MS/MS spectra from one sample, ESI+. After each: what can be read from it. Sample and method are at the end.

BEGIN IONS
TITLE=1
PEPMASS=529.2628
130.0629 39
131.0660 4
158.0589 3
227.1161 77 C14H15N2O+
228.1184 12
229.1521 22 C11H21N2O3+
230.1541 2
255.1109 100 C15H15N2O2+
256.1151 16
283.1064 61 C16H15N2O3+
284.1095 10
380.1585 13 C21H22N3O4+ (loss of C6H15NO3)
381.1623 3
END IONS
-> Best ion formula, uncertain: C27H37N4O7+. This ion alone may not settle the call. Confidence 0.73. Retention 3.0 min.

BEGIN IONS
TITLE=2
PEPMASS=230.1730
81.0673 5
85.0333 3
86.0945 70
95.0850 4
99.0786 23 C6H11O+ (loss of C6H13NO2)
132.1001 100 C6H14NO2+ (loss of C6H10O)
157.0787 3
175.0373 3
181.0979 18
182.1030 5
183.0853 3
184.1686 10 C11H22NO+ (loss of CH2O2)
206.0785 3
212.0588 4
END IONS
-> C12H24NO3+; most likely C12H23NO3 as [M+H]+. No structure assigned. Class: Carboxylic acids and derivatives. A better scan would help confirm this. Confidence 0.92. Retention 3.2 min.

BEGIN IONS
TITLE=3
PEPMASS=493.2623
124.0735 8
194.1152 96
195.1184 11
215.1360 11
223.1418 60
224.1454 8
251.1376 12 C13H19N2O3+
269.1470 19
279.1320 100
280.1352 14
348.1888 29 C18H26N3O4+ (loss of C6H11NO3)
376.1845 29 C19H26N3O5+ (loss of C5H11NO2)
447.2579 13 C23H35N4O5+ (loss of CH2O2)
493.2646 16 C24H37N4O7+ (precursor)
END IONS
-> C24H37N4O7+; most likely C24H36N4O7 as [M+H]+. No structure assigned. Confidence 0.87. Retention 3.1 min.

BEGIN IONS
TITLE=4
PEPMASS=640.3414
183.1459 38
192.0749 69
202.0570 13 C5H8N5O4+
211.1403 48 C6H19N4O4+
220.0702 59 C10H10N3O3+
287.1481 100
288.1553 14
315.1445 45
316.1474 15
326.2066 79
360.1905 20
412.1950 67
413.1945 17
525.2780 16
END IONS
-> C32H46N7O7+; most likely C32H45N7O7 as [M+H]+. No structure assigned. Confidence 0.80. Retention 3.3 min.

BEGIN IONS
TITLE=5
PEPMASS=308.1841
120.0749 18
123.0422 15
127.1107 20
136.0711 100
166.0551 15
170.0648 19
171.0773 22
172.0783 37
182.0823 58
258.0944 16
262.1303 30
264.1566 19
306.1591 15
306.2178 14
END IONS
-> Tentatively Tyr-C8:0, CCCCCCCC(=O)NC(Cc1ccc(O)cc1)C(=O)O or a related isomer (C17H25NO4, [M+H]+). Retention 3.3 min.

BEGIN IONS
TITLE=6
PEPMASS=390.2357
105.0656 11 C3H9N2O2+
120.0794 16 C8H10N+
131.0686 9
132.0780 35
188.1419 100 C13H18N+
189.1446 12
232.0984 16 C13H14NO3+ (loss of C8H18N2O)
233.1016 12
245.1651 15 C15H21N2O+ (loss of C6H11NO3)
273.1584 44 C16H21N2O2+ (loss of C5H11NO2)
277.1522 87 C15H21N2O3+ (loss of C6H11NO)
278.1527 12
360.1478 19
390.2333 43 C21H32N3O4+ (precursor)
END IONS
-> Best ion formula, uncertain: C21H32N3O4+. Confidence 0.78. Retention 3.1 min.

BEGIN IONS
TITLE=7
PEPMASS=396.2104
86.0948 8 C5H12N+
126.0921 7 C7H12NO+
138.0535 7 C7H8NO2+
154.0837 8
154.1181 16
194.1147 24
212.1203 9
223.1422 100 C12H19N2O2+ (loss of C7H11NO4)
224.1400 10 C11H18N3O2+ (loss of C8H12O4)
251.1359 11
269.1456 17
279.1318 40 C14H19N2O4+ (loss of C5H11NO2)
350.2051 11 C18H28N3O4+ (loss of CH2O2)
396.2140 19 C19H30N3O6+ (precursor)
END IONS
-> C19H30N3O6+; most likely C19H29N3O6 as [M+H]+. No structure assigned. Class: Carboxylic acids and derivatives. Confidence 0.74. Retention 3.0 min.

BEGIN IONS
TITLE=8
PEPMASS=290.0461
110.0728 23
116.0685 26
117.0689 8
132.0437 9 C8H6NO+ (loss of C6H6O3S)
138.0637 9
160.0384 11 C9H6NO2+ (loss of C5H6O2S)
200.0697 11 C12H10NO2+ (loss of C2H2O2S)
210.0538 26 C13H8NO2+ (loss of CH4O2S)
216.0088 34 C11H6NO2S+ (loss of C3H6O2)
217.0133 16
223.1530 22
244.0405 100 C13H10NO2S+ (loss of CH2O2)
251.1522 12
290.0476 53 C14H12NO4S+ (precursor)
END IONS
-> C14H12NO4S+; most likely C14H11NO4S as [M+H]+. No structure assigned. A better scan would help confirm this. Confidence 0.86. Retention 3.2 min.

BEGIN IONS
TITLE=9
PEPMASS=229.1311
94.0274 3
108.0418 70
109.0427 6
120.0773 3
122.0937 4
131.0445 2
138.0766 4
148.0737 82 C9H10NO+ (loss of C5H7N)
149.0800 3
181.0914 10
197.1042 4
202.1207 3
211.1134 5
229.1318 100 C14H17N2O+ (precursor)
END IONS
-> Best ion formula, uncertain: C14H17N2O+. A better scan would help confirm this. Confidence 0.79. Retention 3.0 min.

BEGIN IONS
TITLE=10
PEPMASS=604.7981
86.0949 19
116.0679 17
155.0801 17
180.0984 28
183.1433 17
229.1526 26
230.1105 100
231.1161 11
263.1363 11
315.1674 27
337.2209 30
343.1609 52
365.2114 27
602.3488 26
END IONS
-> By mass alone: 86.0949 C5H12N+. Possible markers: 86.0949 (leucine or isoleucine immonium). Retention 3.1 min.

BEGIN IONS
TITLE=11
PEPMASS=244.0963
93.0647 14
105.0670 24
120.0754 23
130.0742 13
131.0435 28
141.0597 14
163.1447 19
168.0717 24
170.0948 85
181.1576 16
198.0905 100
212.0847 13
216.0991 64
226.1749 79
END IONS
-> Best ion formula, uncertain: C14H14NO3+. Some main peaks are unassigned, so the spectrum may be mixed. Retention 3.1 min.

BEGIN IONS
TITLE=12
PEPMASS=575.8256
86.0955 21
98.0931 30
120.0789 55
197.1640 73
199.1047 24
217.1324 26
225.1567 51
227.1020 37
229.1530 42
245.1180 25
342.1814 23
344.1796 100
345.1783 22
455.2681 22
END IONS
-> By mass alone: 86.0955 C5H12N+. Possible markers: 86.0955 (leucine or isoleucine immonium). Retention 3.0 min.

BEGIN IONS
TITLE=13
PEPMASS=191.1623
77.0590 10 C3H9O2+ (loss of C7H14O)
100.0505 7
100.0764 7
101.0702 7
115.1100 100 C7H15O+ (loss of C3H8O2)
116.1120 21
117.0888 8
131.0680 5
133.0141 5
146.0948 6
149.0639 6
173.0804 8
173.1469 16
191.1584 17
END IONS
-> C10H23O3+; most likely C10H22O3 as [M+H]+. No structure assigned. Class: Organooxygen compounds. A better scan would help confirm this. Confidence 0.80. Retention 3.1 min.

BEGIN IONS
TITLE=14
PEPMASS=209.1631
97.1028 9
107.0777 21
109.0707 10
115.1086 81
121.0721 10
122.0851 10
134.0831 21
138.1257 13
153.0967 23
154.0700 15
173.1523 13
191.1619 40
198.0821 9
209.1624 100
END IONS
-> Ion formula C12H21N2O+; adduct and structure open. A better scan would help confirm this. Some main peaks are unassigned, so the spectrum may be mixed. Retention 3.1 min.

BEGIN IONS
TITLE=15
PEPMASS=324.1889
121.0738 1
123.0896 1
137.0692 5 C7H9N2O+ (loss of C9H17NO3)
150.0772 4 C5H12NO4+ (loss of C11H14N2)
151.0853 3 C8H11N2O+ (loss of C8H15NO3)
151.1206 8
167.1174 2 C9H15N2O+ (loss of C7H11NO3)
178.0709 2
179.1159 20 C10H15N2O+ (loss of C6H11NO3)
180.1205 2
207.1105 22 C11H15N2O2+ (loss of C5H11NO2)
208.1146 2
278.1836 1 C15H24N3O2+ (loss of CH2O2)
324.1900 100 C16H26N3O4+ (precursor)
END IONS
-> C16H26N3O4+; most likely C16H25N3O4 as [M+H]+. No structure assigned. Class: Carboxylic acids and derivatives. Confidence 0.89. Retention 3.0 min.

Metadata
Sample origin: Escherichia coli
MS platform: maXis 4G
Sample: medium: tryptic soy broth; extract: solid-phase extraction, methanol eluate; material: culture supernatant
Dataset: AMG Bloom Attack
